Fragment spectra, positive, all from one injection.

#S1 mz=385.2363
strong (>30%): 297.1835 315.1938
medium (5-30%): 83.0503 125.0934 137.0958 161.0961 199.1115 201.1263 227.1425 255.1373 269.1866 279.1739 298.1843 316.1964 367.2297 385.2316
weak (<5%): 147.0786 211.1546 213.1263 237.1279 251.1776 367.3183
Ion C24H33O4+, likely [M+H]+ of C24H32O4; structure open. Estimated probability 0.72. Retention 596 s.
Peaks:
- 385.2316 C24H33O4+ (precursor)
- 315.1938 C20H27O3+ loss of C4H6O
- 297.1835 C20H25O2+ loss of C4H8O2
- 279.1739 C20H23O+ loss of C4H10O3
- 255.1373 C17H19O2+ loss of C7H14O2
- 227.1425 C16H19O+ loss of C8H14O3
- 201.1263 C14H17O+ loss of C10H16O3
- 199.1115 C14H15O+ loss of C10H18O3
- 161.0961 C11H13O+
- 137.0958 C9H13O+

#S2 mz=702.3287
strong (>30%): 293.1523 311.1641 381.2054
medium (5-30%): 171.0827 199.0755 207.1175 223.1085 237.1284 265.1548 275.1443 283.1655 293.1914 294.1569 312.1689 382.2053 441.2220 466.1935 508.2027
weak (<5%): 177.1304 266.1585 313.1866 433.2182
No annotation. Retention 598 s.

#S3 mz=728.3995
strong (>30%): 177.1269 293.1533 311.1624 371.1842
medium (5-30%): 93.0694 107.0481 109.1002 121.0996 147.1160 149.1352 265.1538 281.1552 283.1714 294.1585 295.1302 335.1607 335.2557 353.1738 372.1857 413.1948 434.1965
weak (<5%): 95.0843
Low-mass fragments fit 147.1160 C11H15+, 109.1002 C8H13+, 93.0694 C7H9+. Retention 598 s.

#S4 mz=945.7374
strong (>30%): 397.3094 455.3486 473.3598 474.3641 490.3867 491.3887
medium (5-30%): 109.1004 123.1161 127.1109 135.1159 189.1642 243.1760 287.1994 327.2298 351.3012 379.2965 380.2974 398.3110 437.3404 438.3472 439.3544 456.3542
Low-mass fragments fit 135.1159 C10H15+, 123.1161 C9H15+, 109.1004 C8H13+. Retention 600 s.

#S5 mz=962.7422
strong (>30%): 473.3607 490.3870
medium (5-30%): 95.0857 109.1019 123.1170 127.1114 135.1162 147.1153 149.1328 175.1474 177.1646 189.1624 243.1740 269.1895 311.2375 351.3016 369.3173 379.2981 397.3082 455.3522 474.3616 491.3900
Low-mass fragments fit 147.1153 C11H15+, 135.1162 C10H15+, 127.1114 C8H15O+, 95.0857 C7H11+. Retention 600 s.

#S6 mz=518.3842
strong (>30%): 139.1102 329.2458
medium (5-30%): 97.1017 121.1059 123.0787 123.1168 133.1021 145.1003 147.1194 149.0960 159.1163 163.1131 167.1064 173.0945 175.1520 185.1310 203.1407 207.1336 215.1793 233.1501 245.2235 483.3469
Neutral losses: H2O + NH3 to 483.3469. Low-mass fragments fit 167.1064 C10H15O2+, 159.1163 C12H15+, 149.0960 C10H13O+, 145.1003 C11H13+, 123.1168 C9H15+. Retention 602 s.

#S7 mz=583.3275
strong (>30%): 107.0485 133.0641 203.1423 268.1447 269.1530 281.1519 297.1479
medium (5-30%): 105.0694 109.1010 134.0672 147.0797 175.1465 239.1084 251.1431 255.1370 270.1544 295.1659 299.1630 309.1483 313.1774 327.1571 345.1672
Low-mass fragments fit 109.1010 C8H13+, 107.0485 C7H7O+, 105.0694 C8H9+. Retention 602 s.

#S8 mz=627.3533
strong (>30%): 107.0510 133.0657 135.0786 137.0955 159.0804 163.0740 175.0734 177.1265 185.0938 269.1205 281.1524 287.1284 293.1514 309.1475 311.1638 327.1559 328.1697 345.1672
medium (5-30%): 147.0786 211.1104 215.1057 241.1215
Low-mass fragments fit 137.0955 C9H13O+. Retention 603 s.

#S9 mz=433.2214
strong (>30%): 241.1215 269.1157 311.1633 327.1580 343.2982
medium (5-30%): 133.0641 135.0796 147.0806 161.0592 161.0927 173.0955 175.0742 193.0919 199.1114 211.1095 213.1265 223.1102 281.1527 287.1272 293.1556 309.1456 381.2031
Best ion formula, uncertain: C24H33O7+. Estimated probability 0.81. Retention 604 s.
Peaks:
- 327.1580 C20H23O4+ loss of C4H10O3
- 311.1633 C20H23O3+ loss of C4H10O4
- 287.1272 C17H19O4+ loss of C7H14O3
- 281.1527 C19H21O2+ loss of C5H12O5
- 269.1157 C17H17O3+ loss of C7H16O4
- 241.1215 C16H17O2+ loss of C8H16O5
- 223.1102 C16H15O+
- 213.1265 C15H17O+
- 199.1114 C14H15O+
- 175.0742 C11H11O2+
- 173.0955 C12H13O+
- 161.0592 C10H9O2+
- 147.0806 C10H11O+
- 135.0796 C9H11O+
- 133.0641 C9H9O+
Candidates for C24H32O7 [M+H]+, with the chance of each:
- CCOC(=O)OC1(C(=O)CO)CCC2C3CCC4=CC(=O)C=CC4(C)C3C(O)CC21C: 17%
- CC1(C)OC2CC3C4CCC5=CC(=O)C=CC5(C)C4C(O)CC3(C)C2(C(=O)C(O)O)O1: 3%
- something else: 80%

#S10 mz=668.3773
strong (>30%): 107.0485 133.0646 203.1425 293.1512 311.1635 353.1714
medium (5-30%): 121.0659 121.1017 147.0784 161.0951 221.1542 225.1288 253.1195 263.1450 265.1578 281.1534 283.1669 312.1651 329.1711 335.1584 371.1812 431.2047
Best ion formula, uncertain: C38H54NO9+. Estimated probability 0.55. Retention 605 s.
Peaks:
- 431.2047 C24H31O7+
- 353.1714 C22H25O4+
- 311.1635 C20H23O3+
- 293.1512 C20H21O2+
- 283.1669 C19H23O2+
- 281.1534 C19H21O2+
- 265.1578 C19H21O+
- 203.1425 C14H19O+
- 161.0951 C11H13O+
- 133.0646 C9H9O+
- 107.0485 C7H7O+

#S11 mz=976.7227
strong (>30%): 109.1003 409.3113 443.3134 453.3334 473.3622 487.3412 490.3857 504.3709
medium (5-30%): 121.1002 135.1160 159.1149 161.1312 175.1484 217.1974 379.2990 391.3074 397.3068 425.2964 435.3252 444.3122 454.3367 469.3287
Low-mass fragments fit 135.1160 C10H15+, 109.1003 C8H13+. Retention 607 s.

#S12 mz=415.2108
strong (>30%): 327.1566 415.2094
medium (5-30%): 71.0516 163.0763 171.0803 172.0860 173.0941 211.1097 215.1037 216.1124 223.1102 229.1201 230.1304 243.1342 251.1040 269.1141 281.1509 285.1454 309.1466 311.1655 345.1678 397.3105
Best ion formula, uncertain: C24H31O6+. This ion alone may not settle the call. Retention 607 s.

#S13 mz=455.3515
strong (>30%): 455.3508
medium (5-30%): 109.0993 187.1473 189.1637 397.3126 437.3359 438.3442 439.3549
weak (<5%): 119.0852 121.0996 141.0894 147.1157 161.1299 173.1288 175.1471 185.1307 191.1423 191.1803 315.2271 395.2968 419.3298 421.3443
Composition C30H47O3+; not identified further. Retention 612 s.

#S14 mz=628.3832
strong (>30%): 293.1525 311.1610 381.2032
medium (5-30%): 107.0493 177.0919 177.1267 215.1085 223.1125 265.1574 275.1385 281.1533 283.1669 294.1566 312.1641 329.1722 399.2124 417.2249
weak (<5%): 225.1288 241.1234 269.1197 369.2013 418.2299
Best ion formula, uncertain: C36H54NO8+. Estimated probability 0.84. Retention 613 s.
Peaks:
- 417.2249 C24H33O6+
- 399.2124 C24H31O5+
- 381.2032 C24H29O4+
- 329.1722 C20H25O4+
- 311.1610 C20H23O3+
- 293.1525 C20H21O2+
- 283.1669 C19H23O2+
- 281.1533 C19H21O2+
- 265.1574 C19H21O+
- 177.1267 C12H17O+
- 107.0493 C7H7O+

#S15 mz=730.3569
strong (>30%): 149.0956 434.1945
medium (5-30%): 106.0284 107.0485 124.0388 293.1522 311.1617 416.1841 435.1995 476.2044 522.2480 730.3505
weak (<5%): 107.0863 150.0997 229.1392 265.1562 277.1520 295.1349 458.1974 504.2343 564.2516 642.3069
Low-mass fragments fit 149.0956 C10H13O+, 124.0388 C6H6NO2+, 107.0485 C7H7O+. Retention 614 s.

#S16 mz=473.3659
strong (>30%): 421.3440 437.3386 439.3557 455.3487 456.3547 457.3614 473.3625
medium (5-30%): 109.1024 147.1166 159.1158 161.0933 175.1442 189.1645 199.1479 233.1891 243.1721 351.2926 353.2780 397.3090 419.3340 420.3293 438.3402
Neutral losses: 3 H2O to 419.3340. Low-mass fragments fit 159.1158 C12H15+, 147.1166 C11H15+. Retention 617 s.

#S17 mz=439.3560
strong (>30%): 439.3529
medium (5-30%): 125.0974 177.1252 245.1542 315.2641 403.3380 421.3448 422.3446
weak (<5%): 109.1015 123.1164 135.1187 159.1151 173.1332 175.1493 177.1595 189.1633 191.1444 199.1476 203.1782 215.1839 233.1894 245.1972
Composition C30H47O2+; not identified further. Retention 617 s.

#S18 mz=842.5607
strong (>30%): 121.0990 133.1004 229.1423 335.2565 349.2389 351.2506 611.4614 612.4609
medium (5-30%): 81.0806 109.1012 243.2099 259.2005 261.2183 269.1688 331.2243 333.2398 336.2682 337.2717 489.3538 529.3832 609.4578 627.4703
Low-mass fragments fit 109.1012 C8H13+. Retention 618 s.

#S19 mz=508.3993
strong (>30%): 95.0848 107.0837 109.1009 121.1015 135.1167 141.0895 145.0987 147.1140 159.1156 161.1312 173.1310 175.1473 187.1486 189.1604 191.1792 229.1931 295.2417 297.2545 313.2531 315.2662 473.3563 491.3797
Best ion formula, uncertain: C30H54NO5+. Retention 621 s.

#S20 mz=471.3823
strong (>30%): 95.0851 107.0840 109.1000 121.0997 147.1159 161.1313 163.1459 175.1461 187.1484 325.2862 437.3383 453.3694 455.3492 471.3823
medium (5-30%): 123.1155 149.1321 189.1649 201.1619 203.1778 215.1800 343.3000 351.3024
Composition C31H51O3+; not identified further. Estimated probability 1.00. Retention 621 s.
Peaks:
- 471.3823 C31H51O3+ (precursor)
- 455.3492 C30H47O3+ loss of CH4
- 453.3694 C31H49O2+ loss of H2O
- 437.3383 C30H45O2+ loss of CH6O
- 351.3024 C26H39+ loss of C5H12O3
- 325.2862 C24H37+ loss of C7H14O3
- 203.1778 C15H23+
- 201.1619 C15H21+
- 149.1321 C11H17+
- 147.1159 C11H15+
- 123.1155 C9H15+
- 109.1000 C8H13+
- 107.0840 C8H11+
- 95.0851 C7H11+

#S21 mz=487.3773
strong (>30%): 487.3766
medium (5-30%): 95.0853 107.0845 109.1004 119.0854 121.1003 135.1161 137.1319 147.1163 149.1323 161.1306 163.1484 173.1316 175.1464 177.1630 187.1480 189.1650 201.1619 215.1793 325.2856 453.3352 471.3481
Composition C31H51O4+; not identified further. Estimated probability 1.00. Retention 622 s.
Peaks:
- 487.3766 C31H51O4+ (precursor)
- 453.3352 C30H45O3+ loss of CH6O
- 325.2856 C24H37+ loss of C7H14O4
- 215.1793 C16H23+
- 201.1619 C15H21+
- 187.1480 C14H19+
- 177.1630 C13H21+
- 175.1464 C13H19+
- 173.1316 C13H17+
- 149.1323 C11H17+
- 147.1163 C11H15+
- 137.1319 C10H17+
- 135.1161 C10H15+
- 119.0854 C9H11+
- 109.1004 C8H13+
- 107.0845 C8H11+
- 95.0853 C7H11+

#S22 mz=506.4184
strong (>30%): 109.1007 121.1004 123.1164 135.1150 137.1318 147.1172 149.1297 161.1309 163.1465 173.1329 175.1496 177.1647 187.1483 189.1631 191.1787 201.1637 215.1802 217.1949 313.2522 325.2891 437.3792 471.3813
Best ion formula, uncertain: C31H56NO4+. Retention 624 s.

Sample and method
Source: Euphorbia amygdaloides
Mass spectrometer: Maxis II q-TOF
Preparation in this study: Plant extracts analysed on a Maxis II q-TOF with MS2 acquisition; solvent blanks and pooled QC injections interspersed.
Project: Various plant parts
Keywords: Euphorbia, LC-MS
MassIVE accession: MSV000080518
